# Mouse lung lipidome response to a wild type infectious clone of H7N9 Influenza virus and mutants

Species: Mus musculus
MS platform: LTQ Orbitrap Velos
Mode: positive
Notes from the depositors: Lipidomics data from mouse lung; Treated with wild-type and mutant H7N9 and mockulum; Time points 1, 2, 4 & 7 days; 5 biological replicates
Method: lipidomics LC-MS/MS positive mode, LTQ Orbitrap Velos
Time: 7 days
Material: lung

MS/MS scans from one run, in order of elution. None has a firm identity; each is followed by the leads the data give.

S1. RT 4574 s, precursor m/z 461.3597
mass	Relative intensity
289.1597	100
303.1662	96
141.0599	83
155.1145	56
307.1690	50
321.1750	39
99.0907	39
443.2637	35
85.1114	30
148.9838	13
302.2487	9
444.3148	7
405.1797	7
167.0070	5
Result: The ion is C29H49O4+. A better scan would help confirm this. Much of the strong signal is not assigned to this ion.

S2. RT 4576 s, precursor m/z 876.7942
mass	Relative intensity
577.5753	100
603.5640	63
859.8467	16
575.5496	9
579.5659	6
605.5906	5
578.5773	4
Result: The ion is C55H106NO6+. A better scan would help confirm this. Estimated probability 0.98.
Peak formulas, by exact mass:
- m/z 579.5659 C38H75O3+

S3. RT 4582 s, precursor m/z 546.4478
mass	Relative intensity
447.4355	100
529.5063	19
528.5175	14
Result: Best ion formula, uncertain: C34H60NO4+. A better scan would help confirm this. Much of the strong signal is not assigned to this ion.

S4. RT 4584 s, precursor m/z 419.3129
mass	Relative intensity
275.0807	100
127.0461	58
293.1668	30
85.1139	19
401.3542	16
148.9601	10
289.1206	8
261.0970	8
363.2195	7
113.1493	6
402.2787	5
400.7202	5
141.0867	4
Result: The ion is C26H43O4+. A better scan would help confirm this. Much of the strong signal is not assigned to this ion.

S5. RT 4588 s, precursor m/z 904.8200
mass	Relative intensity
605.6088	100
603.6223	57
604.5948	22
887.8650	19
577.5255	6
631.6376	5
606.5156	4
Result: Best ion formula, uncertain: C57H108NO6+. The selected precursor is its M+2 isotope peak. Estimated probability 0.60.

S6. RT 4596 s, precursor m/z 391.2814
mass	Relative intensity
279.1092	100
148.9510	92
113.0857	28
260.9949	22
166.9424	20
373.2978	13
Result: Best ion formula, uncertain: C24H39O4+. A better scan would help confirm this. Much of the strong signal is not assigned to this ion.

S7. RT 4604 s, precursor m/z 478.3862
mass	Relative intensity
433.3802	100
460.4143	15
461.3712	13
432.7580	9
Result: Best ion formula, uncertain: C29H52NO4+. This ion alone may not settle the call. Much of the strong signal is not assigned to this ion.

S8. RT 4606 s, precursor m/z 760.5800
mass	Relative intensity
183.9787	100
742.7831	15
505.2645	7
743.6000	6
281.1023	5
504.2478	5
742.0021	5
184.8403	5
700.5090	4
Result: Likely the lipid PC 34:1 (C42H82NO8P, [M+H]+). Estimated probability 0.76.

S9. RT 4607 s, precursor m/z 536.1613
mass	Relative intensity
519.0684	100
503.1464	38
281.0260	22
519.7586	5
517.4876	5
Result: Likely siloxane background ion. A better scan would help confirm this. Estimated probability 0.93.

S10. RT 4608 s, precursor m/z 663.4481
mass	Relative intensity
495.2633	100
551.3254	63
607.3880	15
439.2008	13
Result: [M+H]+ of C42H63O4P, probably Tris(2,4-di-tert-butylphenyl)phosphate, CC(C)(C)c1ccc(OP(=O)(Oc2ccc(C(C)(C)C)cc2C(C)(C)C)Oc2ccc(C(C)(C)C)cc2C(C)(C)C)c(C(C)(C)C)c1. Estimated probability 0.80.
Peak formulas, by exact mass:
- m/z 439.2008 C26H32O4P+
- m/z 495.2633 C30H40O4P+
- m/z 551.3254 C34H48O4P+
- m/z 607.3880 C38H56O4P+ loss of C4H8
Possible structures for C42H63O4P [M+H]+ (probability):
- Tris(2,4-di-tert-butylphenyl)phosphate, CC(C)(C)c1ccc(OP(=O)(Oc2ccc(C(C)(C)C)cc2C(C)(C)C)Oc2ccc(C(C)(C)C)cc2C(C)(C)C)c(C(C)(C)C)c1: 80%
- tris(3,5-ditert-butylphenyl) phosphate, CC(C)(C)c1cc(OP(=O)(Oc2cc(C(C)(C)C)cc(C(C)(C)C)c2)Oc2cc(C(C)(C)C)cc(C(C)(C)C)c2)cc(C(C)(C)C)c1: 4%
- none of these: 16%

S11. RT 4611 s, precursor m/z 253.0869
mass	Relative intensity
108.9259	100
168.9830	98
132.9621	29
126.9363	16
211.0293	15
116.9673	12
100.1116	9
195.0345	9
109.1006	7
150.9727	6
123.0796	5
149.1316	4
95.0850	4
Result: Fragments with one fitting formula: 109.1006 C8H13+. Formula: undetermined. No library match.

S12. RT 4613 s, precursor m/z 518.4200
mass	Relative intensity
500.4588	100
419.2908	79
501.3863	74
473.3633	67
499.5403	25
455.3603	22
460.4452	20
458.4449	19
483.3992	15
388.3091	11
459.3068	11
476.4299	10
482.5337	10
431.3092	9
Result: Best ion formula, uncertain: C32H56NO4+. A better scan would help confirm this.

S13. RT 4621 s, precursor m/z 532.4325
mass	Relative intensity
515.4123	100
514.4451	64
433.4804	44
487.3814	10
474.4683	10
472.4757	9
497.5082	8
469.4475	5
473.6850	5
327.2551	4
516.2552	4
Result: Best ion formula, uncertain: C33H58NO4+.

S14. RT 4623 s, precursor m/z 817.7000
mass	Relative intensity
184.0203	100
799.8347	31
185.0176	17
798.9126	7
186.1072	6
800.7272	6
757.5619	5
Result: Best ion formula, uncertain: C47H96N2O6P+. The selected precursor is its M+2 isotope peak.

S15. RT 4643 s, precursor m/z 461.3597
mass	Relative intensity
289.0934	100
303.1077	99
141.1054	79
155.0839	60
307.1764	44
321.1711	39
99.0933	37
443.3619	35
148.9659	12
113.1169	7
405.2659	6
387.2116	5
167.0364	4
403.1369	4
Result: The ion is C29H49O4+. A better scan would help confirm this. Much of the strong signal is not assigned to this ion.

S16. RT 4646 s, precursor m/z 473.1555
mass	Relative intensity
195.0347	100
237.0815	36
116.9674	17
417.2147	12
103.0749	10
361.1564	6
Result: Fragments with one fitting formula: 103.0749 C5H11O2+. Tentative formulas, best first: C20H29N2O9S+ (score 0.10, explains 64%). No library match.

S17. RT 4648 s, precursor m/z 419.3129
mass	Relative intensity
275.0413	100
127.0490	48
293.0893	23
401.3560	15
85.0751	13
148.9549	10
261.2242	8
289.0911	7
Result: The ion is C26H43O4+. A better scan would help confirm this. Much of the strong signal is not assigned to this ion.

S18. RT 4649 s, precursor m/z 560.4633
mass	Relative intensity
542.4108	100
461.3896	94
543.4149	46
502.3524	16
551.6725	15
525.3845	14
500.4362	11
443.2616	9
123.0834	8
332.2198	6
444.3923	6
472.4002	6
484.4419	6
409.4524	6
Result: Best ion formula, uncertain: C35H62NO4+. A better scan would help confirm this.

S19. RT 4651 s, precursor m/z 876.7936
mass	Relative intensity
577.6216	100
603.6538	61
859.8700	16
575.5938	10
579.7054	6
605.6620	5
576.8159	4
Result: The ion is C55H106NO6+. A better scan would help confirm this.

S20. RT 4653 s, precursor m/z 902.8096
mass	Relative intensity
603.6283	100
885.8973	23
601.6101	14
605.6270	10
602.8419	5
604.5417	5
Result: Best ion formula, uncertain: C57H108NO6+. Estimated probability 0.57.

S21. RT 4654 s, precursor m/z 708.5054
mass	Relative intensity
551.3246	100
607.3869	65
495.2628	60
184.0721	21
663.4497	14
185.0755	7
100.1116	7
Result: Precursor loses C2H7N to 663.4497. Fragments with one fitting formula: 100.1116 C6H14N+. Formula: undetermined. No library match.

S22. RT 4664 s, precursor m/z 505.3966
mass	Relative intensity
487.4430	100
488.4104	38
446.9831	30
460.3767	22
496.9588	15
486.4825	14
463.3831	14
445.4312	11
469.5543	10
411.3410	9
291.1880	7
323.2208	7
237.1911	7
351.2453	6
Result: Best ion formula, uncertain: C30H53N2O4+. A better scan would help confirm this. Much of the strong signal is not assigned to this ion.

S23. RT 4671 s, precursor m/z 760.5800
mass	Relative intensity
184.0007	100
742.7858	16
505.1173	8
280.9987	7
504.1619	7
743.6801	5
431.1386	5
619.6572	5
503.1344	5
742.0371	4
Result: Best ion formula, uncertain: C42H83NO8P+. A better scan would help confirm this.

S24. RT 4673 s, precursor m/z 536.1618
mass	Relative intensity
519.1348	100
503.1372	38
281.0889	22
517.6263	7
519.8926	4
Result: Likely siloxane background ion. A better scan would help confirm this. Estimated probability 0.93.

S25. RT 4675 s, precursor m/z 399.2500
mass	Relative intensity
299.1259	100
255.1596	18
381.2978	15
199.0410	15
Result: The ion is C18H40O7P+. A better scan would help confirm this.

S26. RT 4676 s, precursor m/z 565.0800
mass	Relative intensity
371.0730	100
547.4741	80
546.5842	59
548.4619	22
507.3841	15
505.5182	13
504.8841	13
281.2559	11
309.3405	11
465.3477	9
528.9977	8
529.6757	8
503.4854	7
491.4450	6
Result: Best ion formula, uncertain: C16H27N2O16P2+.

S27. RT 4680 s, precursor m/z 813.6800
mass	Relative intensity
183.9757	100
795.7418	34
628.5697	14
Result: Best ion formula, uncertain: C47H94N2O6P+. A better scan would help confirm this.

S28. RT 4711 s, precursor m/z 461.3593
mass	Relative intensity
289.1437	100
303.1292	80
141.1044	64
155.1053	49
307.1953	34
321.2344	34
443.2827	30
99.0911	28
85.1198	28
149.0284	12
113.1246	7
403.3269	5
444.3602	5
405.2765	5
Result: The ion is C29H49O4+. A better scan would help confirm this. Much of the strong signal is not assigned to this ion.

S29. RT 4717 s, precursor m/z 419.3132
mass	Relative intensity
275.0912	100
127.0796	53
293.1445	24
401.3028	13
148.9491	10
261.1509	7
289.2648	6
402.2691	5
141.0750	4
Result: Best ion formula, uncertain: C26H43O4+. Much of the strong signal is not assigned to this ion.
